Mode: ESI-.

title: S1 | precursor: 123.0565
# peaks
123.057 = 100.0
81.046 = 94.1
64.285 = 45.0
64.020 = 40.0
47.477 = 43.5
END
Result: Ion C6H7N2O-, likely [M-H]- of C6H8N2O; structure open. A better scan would help confirm this. Retention 1189 s. Energy setting: 77.
Peak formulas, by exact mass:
- 64.020 = C4H2N- loss of C2H5NO
- 81.046 = C4H5N2- loss of C2H2O
- 123.057 = precursor
Chance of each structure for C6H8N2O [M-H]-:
- N-[(E)-1-cyanoprop-1-en-2-yl]acetamide, CC(=O)NC(C)=CC#N: 0.12
- 2,6-dimethyl-5H-pyrimidin-4-one, CC1=NC(C)=NC(=O)C1: 0.09
- N-(2H-pyrrol-5-yl)acetamide, CC(=O)NC1=NCC=C1: 0.04
- other: 0.75

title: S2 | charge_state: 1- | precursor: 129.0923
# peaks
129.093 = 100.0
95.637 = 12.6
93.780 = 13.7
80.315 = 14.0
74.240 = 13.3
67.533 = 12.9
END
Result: Composition C7H13O2-; not identified further. A better scan would help confirm this. Retention 1168 s. Energy setting: 77.

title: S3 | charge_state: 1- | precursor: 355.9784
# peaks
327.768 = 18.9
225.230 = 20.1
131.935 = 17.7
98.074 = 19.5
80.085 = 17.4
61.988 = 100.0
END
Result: Formula candidates: C9H11ClN3O6S2- (score 0.35, explains 59%). Retention 997 s. Energy setting: 77.

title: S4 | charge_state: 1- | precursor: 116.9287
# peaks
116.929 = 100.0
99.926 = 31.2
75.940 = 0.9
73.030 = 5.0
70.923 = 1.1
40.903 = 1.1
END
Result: Reads as inorganic or metal-containing ion. Retention 1002 s. Energy setting: 77.

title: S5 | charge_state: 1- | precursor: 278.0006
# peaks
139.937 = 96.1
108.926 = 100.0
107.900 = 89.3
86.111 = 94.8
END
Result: Reads as inorganic or metal-containing ion. Retention 1012 s. Energy setting: 77.

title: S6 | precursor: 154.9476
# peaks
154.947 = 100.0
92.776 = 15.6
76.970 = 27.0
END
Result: Tentative composition C2H3O4S2-. This ion alone may not settle the call. The spectrum may be mixed. Retention 1144 s. Energy setting: 77.
Peak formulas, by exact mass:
- 76.970 = CHO2S- loss of CH2O2S
- 154.947 = precursor

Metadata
Organism or sample type: Escherichia coli
MS platform: Thermo Orbitrap Exploris 240
Preparation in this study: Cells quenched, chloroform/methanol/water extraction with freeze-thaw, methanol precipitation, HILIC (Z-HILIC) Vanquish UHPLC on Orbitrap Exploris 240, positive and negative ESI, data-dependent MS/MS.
Sample metadata: material: bacterial cell pellet; strain: clinical isolate; time: 4 h; dose: 4x MIC
Study: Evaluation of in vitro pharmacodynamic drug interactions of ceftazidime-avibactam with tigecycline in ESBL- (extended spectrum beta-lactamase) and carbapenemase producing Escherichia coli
